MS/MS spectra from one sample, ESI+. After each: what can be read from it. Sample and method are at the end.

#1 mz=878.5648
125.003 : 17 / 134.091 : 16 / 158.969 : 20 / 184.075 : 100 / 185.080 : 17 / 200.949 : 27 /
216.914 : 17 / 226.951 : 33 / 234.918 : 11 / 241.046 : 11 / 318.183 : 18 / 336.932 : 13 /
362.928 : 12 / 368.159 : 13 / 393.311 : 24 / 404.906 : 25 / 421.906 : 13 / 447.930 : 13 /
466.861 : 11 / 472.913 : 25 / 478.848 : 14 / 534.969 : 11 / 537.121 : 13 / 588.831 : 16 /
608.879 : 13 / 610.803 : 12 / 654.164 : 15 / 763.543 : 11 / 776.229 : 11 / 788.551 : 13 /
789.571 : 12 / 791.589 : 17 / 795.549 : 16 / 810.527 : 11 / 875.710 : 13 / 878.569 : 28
Best ion formula, uncertain: C52H81NO8P+. A better scan would help confirm this. Some main peaks are unassigned, so the spectrum may be mixed. RT 571 s.

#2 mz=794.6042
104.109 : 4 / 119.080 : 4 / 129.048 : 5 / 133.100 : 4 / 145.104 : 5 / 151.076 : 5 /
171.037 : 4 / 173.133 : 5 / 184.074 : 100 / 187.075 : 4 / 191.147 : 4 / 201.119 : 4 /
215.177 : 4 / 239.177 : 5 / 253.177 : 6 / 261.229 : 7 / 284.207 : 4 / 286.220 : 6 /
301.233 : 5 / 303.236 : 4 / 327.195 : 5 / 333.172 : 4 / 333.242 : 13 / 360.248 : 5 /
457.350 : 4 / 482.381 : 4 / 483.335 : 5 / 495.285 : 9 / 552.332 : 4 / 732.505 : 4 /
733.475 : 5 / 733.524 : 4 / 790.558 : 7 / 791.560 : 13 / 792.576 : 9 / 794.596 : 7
Probably PC O-38:5, C46H84NO7P, as [M+H]+. RT 515 s.
Assigned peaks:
- 151.076 C9H11O2+
- 173.133 C13H17+
- 215.177 C16H23+
- 253.177 C15H25O3+
- 333.242 C21H33O3+
- 495.285 C27H44O6P+
- 794.596 C46H85NO7P+ (precursor)

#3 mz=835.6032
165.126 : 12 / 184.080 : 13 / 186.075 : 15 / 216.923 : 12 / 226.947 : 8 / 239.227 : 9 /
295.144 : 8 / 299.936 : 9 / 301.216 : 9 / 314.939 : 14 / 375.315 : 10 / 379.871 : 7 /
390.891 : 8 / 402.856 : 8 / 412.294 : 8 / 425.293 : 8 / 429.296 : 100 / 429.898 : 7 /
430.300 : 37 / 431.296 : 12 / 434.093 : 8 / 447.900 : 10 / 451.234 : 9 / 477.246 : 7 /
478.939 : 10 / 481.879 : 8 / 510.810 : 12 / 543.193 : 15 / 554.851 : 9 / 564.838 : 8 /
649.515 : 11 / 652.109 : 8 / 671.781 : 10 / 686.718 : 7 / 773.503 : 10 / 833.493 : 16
Best ion formula, uncertain: C47H84N2O8P+. This ion alone may not settle the call. RT 500 s.

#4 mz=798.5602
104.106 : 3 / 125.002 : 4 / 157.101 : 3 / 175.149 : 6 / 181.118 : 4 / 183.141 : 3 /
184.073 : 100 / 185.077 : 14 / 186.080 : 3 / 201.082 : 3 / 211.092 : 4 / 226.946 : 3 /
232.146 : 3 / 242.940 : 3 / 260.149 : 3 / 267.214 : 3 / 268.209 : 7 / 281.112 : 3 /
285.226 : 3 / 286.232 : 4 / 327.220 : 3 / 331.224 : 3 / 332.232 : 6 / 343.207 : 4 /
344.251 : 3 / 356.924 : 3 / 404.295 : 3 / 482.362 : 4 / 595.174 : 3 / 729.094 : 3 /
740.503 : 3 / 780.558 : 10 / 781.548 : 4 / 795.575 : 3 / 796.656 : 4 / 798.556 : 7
Probably PC 36:4;O, C44H80NO9P, as [M+H]+. RT 506 s.
Assigned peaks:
- 175.149 C13H19+
- 184.073 C5H15NO4P+
- 268.209 C19H26N+
- 332.232 C17H35NO3P+
- 482.362 C24H53NO6P+
- 780.558 C44H79NO8P+ (H2O lost)
- 798.556 C44H81NO9P+ (precursor)

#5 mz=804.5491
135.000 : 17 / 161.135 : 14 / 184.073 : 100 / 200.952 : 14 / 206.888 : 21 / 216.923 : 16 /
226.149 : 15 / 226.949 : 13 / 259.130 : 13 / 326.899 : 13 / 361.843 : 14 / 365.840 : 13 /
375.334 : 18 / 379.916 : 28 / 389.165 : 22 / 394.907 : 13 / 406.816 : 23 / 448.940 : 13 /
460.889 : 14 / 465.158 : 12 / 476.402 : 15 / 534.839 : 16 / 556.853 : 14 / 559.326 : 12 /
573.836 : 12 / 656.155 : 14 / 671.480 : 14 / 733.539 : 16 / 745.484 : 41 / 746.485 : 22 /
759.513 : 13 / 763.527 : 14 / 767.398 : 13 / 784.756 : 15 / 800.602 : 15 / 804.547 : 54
Best ion formula, uncertain: C44H80NNaO8P+. This ion alone may not settle the call. RT 549 s.
Assigned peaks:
- 745.484 C41H71NaO8P+ (C3H9N lost)
- 804.547 C44H80NNaO8P+ (precursor)

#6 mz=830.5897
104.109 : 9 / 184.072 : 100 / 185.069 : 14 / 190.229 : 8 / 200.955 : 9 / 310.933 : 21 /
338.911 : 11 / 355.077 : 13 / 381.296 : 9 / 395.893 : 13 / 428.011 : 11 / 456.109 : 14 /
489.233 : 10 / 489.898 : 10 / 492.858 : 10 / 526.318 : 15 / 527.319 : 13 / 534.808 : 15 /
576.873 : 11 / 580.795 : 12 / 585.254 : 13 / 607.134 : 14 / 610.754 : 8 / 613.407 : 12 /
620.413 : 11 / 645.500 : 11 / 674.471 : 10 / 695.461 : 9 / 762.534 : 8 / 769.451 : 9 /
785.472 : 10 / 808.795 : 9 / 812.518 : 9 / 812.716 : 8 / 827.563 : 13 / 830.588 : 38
Ion formula C45H85NO10P+; adduct and structure open. A better scan would help confirm this. RT 496 s.

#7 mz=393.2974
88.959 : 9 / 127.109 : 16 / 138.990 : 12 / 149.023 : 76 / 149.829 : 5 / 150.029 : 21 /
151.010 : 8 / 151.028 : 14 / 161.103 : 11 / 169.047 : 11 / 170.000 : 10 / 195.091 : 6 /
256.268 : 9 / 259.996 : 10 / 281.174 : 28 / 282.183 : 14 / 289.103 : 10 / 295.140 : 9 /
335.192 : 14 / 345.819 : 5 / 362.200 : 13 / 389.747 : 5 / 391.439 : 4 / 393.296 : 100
Best ion formula, uncertain: C22H42NaO4+. RT 553 s.

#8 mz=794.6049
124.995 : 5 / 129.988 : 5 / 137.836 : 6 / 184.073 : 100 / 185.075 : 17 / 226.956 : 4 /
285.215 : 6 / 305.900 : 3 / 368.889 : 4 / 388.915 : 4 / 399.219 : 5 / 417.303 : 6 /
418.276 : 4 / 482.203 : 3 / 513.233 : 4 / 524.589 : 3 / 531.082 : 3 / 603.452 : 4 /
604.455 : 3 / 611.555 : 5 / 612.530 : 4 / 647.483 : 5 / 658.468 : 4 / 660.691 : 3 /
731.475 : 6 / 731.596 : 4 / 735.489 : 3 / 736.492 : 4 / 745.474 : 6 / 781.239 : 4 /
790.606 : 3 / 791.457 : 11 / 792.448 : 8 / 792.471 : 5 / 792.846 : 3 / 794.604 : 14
Probably PC O-38:5, C46H84NO7P, as [M+H]+. RT 541 s.
Assigned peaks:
- 184.073 C5H15NO4P+
- 794.604 C46H85NO7P+ (precursor)

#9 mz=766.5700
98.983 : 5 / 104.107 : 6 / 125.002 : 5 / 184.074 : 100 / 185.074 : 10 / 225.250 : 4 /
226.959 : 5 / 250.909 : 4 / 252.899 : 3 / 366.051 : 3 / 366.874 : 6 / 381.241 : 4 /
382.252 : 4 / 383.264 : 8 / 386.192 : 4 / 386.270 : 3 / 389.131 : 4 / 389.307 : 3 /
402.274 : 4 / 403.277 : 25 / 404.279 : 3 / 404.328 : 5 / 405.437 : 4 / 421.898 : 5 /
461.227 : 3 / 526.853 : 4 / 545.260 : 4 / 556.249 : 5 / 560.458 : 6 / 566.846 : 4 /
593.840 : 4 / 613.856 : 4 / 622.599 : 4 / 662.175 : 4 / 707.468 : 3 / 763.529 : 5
Best ion formula, uncertain: C44H81NO7P+. RT 483 s.
Assigned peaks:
- 98.983 H4O4P+
- 104.107 C5H14NO+
- 402.274 C21H41NO4P+

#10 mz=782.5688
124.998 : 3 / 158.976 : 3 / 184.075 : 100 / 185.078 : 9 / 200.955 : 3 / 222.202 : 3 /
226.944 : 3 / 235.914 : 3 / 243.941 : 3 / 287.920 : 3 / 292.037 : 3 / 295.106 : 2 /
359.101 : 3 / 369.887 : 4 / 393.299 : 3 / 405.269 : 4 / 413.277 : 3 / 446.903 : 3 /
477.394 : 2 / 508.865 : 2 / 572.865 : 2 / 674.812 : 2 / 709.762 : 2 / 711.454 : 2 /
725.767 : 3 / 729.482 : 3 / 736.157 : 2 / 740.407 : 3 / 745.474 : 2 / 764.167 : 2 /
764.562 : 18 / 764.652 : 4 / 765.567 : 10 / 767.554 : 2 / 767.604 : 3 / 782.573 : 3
Probably PC 36:4, C44H80NO8P, as [M+H]+. RT 546 s.
Assigned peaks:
- 764.562 C44H79NO7P+ (H2O lost)
- 782.573 C44H81NO8P+ (precursor)

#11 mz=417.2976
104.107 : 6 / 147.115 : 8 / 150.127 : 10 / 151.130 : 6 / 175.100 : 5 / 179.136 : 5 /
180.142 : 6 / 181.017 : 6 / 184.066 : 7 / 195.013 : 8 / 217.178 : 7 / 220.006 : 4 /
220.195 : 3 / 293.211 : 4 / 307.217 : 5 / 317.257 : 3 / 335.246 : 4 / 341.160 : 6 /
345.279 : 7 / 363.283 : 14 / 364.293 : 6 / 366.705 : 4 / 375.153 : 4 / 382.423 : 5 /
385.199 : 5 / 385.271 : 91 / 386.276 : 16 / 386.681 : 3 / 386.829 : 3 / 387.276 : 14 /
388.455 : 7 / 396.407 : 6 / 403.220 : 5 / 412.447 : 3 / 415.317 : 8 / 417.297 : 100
Likely formula C24H42O4 ([M+Na]+, ion C24H42NaO4+). A better scan would help confirm this. RT 543 s.
Assigned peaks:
- 217.178 C12H25O3+
- 363.283 C21H40NaO3+ (C3H2O lost)
- 385.271 C23H38NaO3+ (CH4O lost)
- 417.297 C24H42NaO4+ (precursor)

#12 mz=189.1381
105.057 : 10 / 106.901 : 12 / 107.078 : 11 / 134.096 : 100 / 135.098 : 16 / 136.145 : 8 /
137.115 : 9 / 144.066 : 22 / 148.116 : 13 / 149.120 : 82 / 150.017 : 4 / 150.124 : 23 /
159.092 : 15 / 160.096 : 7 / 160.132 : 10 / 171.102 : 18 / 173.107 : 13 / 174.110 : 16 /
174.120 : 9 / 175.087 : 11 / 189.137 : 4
Likely formula C12H16N2 ([M+H]+, ion C12H17N2+). A better scan would help confirm this. RT 584 s.
Possible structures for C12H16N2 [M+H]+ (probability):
- 2-(N,2,4,6-tetramethylanilino)acetonitrile, Cc1cc(C)c(N(C)CC#N)c(C)c1 0.25
- something else 0.75
Assigned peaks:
- 134.096 C9H12N+ (C3H5N lost)
- 159.092 C10H11N2+ (C2H6 lost)
- 173.107 C11H13N2+ (CH4 lost)
- 189.137 C12H17N2+ (precursor)

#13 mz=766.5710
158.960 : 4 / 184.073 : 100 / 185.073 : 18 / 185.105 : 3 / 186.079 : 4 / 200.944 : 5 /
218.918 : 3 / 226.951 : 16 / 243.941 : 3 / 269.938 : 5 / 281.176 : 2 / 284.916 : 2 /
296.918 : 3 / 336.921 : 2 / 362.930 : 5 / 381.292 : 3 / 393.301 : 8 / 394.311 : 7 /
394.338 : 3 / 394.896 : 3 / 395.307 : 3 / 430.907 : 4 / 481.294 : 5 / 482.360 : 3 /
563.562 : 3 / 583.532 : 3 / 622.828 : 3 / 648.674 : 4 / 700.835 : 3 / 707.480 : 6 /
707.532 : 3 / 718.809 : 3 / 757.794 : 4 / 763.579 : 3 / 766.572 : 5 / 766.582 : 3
Best ion formula, uncertain: C44H81NO7P+. RT 566 s.
Assigned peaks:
- 184.073 C5H15NO4P+
- 393.301 C24H41O4+
- 766.572 C44H81NO7P+ (precursor)
- 766.582 C44H81NO7P+ (precursor)

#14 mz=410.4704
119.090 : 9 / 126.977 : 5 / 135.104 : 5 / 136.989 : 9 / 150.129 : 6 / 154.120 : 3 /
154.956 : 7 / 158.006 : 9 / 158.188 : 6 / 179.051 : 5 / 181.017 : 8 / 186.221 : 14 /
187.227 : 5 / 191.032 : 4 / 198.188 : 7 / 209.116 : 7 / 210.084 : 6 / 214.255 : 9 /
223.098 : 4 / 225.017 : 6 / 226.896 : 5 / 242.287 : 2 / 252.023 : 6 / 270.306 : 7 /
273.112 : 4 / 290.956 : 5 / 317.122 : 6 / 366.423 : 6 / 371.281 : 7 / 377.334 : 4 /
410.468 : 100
Best ion formula, uncertain: C28H60N+. A better scan would help confirm this. RT 517 s.

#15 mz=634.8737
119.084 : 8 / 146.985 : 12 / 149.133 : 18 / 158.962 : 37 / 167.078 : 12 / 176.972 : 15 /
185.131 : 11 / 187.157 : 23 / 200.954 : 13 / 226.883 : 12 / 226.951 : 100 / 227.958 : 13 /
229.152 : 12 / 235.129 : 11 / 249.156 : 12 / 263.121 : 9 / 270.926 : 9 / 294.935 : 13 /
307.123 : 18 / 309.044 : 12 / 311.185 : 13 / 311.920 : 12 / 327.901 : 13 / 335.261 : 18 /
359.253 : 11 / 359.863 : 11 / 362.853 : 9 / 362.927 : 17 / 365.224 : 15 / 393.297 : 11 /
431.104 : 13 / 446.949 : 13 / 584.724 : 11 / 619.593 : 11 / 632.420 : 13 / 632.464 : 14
Reads as inorganic or metal-containing ion. A better scan would help confirm this. RT 581 s.

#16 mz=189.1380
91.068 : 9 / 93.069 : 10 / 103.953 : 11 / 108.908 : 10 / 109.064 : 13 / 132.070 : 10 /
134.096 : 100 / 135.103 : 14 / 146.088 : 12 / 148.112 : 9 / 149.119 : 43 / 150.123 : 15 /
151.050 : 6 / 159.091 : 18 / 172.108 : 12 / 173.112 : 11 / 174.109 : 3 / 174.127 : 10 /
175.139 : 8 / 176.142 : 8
Best ion formula, uncertain: C12H17N2+. A better scan would help confirm this. RT 545 s.
Assigned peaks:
- 93.069 C7H9+ (C5H8N2 lost)
- 134.096 C9H12N+ (C3H5N lost)
- 148.112 C10H14N+ (C2H3N lost)
- 159.091 C10H11N2+ (C2H6 lost)

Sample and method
Source: Acropora yongei
Instrument: maXis
Study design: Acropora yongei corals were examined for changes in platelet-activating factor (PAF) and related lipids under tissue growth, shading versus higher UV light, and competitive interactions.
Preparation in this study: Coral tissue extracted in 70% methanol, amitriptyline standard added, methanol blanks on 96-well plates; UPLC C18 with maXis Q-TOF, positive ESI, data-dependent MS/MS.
Extract: 70% methanol
Method: C18 UPLC, positive ESI, maXis Q-TOF
Material: coral tissue extract
Project: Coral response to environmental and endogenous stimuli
